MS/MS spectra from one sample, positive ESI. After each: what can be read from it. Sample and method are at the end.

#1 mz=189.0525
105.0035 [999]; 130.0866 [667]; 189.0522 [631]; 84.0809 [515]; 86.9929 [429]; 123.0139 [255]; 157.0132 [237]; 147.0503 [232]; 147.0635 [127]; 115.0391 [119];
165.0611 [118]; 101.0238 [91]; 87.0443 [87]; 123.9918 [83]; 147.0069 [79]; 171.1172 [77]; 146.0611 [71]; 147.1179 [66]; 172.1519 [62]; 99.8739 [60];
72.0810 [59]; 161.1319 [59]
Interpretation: Fragments with one fitting formula: 157.0132 C6H5O5+, 115.0391 C5H7O3+, 101.0238 C4H5O3+, 87.0443 C4H7O2+, 84.0809 C5H10N+, 72.0810 C4H10N+. Retention time: 26 s. Energy setting: 30.

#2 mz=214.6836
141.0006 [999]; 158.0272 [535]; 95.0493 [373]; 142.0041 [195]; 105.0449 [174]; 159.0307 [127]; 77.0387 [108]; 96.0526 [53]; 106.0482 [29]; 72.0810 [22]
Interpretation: Not annotated. The spectrum may be mixed. Retention time: 234 s. Energy setting: 30.

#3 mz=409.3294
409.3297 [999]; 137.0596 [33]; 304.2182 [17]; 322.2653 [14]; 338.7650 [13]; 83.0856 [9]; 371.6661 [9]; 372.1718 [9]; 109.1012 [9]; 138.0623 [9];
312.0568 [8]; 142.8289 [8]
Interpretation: Fragments with one fitting formula: 109.1012 C8H13+, 83.0856 C6H11+. Retention time: 227 s. Energy setting: 30.

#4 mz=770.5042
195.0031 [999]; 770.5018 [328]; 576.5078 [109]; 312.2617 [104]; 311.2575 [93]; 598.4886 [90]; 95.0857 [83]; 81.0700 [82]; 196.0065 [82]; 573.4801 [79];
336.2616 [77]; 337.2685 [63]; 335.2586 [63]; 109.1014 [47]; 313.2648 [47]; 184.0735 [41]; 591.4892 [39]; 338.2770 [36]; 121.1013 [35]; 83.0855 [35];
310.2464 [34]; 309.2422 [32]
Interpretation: Ion formula probably C40H75NaO10P+. Retention time: 271 s. Energy setting: 30.

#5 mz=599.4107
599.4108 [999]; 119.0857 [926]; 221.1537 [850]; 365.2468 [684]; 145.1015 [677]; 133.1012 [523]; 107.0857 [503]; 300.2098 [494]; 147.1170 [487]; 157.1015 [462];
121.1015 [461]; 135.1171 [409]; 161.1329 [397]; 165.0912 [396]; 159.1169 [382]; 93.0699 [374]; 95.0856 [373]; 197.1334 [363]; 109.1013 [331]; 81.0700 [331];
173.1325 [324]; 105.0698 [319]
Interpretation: The ion at 300.2098 would be the monomer if this is a proton-bound dimer. Fragments with one fitting formula: 173.1325 C13H17+, 165.0912 C10H13O2+, 161.1329 C12H17+, 159.1169 C12H15+, 157.1015 C12H13+, 147.1170 C11H15+, 145.1015 C11H13+, 135.1171 C10H15+, 133.1012 C10H13+, 121.1015 C9H13+, 119.0857 C9H11+, 109.1013 C8H13+, 107.0857 C8H11+, 105.0698 C8H9+, 95.0856 C7H11+, 93.0699 C7H9+, 81.0700 C6H9+. Retention time: 186 s. Energy setting: 30.

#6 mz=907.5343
553.2220 [999] <C33H30N4NaO3+>; 629.2286 [516]; 525.2224 [215]; 907.5353 [215] <C55H72N4NaO6+ precursor>; 601.2297 [146]; 569.2047 [72] <C34H30N2NaO5+>; 513.1772 [63] <C28H25N4O6+>; 597.2045 [60]; 524.2269 [29]; 469.1892 [22];
628.2260 [20]; 586.2072 [20]
Interpretation: Ion formula probably C55H72N4NaO6+. (p = 0.63). Retention time: 368 s. Energy setting: 30.
Chance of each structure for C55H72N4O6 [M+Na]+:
- 0.30 Pheophytin-b, C=Cc1c(C)c2cc3nc(c4c5[nH]c(cc6nc(cc1[nH]2)C(C=O)=C6CC)c(C)c5C(=O)C4C(=O)OC)C(CCC(=O)OCC=C(C)CCCC(C)CCCC(C)CCCC(C)C)C3C
- 0.70 none of these

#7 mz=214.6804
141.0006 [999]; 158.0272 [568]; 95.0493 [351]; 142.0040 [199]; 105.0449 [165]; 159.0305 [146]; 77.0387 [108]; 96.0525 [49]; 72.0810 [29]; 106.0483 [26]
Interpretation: No annotation. The spectrum may be mixed. Retention time: 237 s. Energy setting: 30.

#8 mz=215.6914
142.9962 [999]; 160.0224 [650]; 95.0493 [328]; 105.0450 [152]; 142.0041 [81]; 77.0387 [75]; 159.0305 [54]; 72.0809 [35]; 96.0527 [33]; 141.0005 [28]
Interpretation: No annotation. The spectrum may be mixed. Retention time: 274 s. Energy setting: 30.

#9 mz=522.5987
522.5980 [999] <C36H76N+ precursor>; 270.3151 [16] <C18H40N+>; 71.0855 [12] <C5H11+>; 85.1012 [11] <C6H13+>; 218.1148 [8]
Interpretation: Ion formula probably C36H76N+. Likely class: Organonitrogen compounds. (p = 0.72). Retention time: 373 s. Energy setting: 30.

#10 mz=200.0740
200.0740 [999] <C9H14NO2S+ precursor>; 182.0635 [353] <C9H12NOS+ (loss of H2O)>; 141.0005 [252] <C6H5O2S+ (loss of C3H9N)>; 158.0272 [138] <C6H8NO2S+ (loss of C3H6)>; 95.0492 [75] <C6H7O+>; 107.0731 [46] <C7H9N+•>; 105.0446 [42]; 77.0386 [14]; 181.9738 [12]; 155.1399 [10];
128.1373 [9]; 106.0652 [9]
Interpretation: Ion formula probably C9H14NO2S+. (p = 0.60). Retention time: 650 s. Energy setting: 30.

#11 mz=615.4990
615.4991 [999] <C39H67O5+ precursor>; 95.0857 [204] <C7H11+>; 81.0700 [203] <C6H9+>; 109.1013 [137] <C8H13+>; 597.4884 [130] <C39H65O4+ (loss of H2O)>; 337.2744 [128] <C21H37O3+>; 121.1014 [120] <C9H13+>; 261.2215 [113] <C18H29O+>; 93.0701 [107] <C7H9+>; 135.1169 [100] <C10H15+>;
107.0857 [97] <C8H11+>; 335.2582 [89] <C21H35O3+>; 147.1171 [85] <C11H15+>; 133.1014 [75] <C10H13+>; 123.1170 [73] <C9H15+>; 83.0856 [72] <C6H11+>; 119.0857 [72] <C9H11+>; 105.0701 [65] <C8H9+>; 161.1327 [60] <C12H17+>; 149.1326 [60] <C11H17+>;
79.0544 [60] <C6H7+>; 97.1013 [58] <C7H13+>
Interpretation: Ion formula probably C39H67O5+. (p = 0.68). Retention time: 281 s. Energy setting: 30.

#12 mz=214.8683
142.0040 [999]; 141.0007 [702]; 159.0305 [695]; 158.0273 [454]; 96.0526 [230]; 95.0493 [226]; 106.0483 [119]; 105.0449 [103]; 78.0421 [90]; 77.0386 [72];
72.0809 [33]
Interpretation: Unassigned. The spectrum may be mixed. Retention time: 437 s. Energy setting: 30.

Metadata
Organism: Arabidopsis thaliana
MS platform: Thermo Q Exactive HF hybrid Orbitrap
Run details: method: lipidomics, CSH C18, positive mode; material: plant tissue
Project: Arabidopsis Nit1 knockout metabolomics
Accession: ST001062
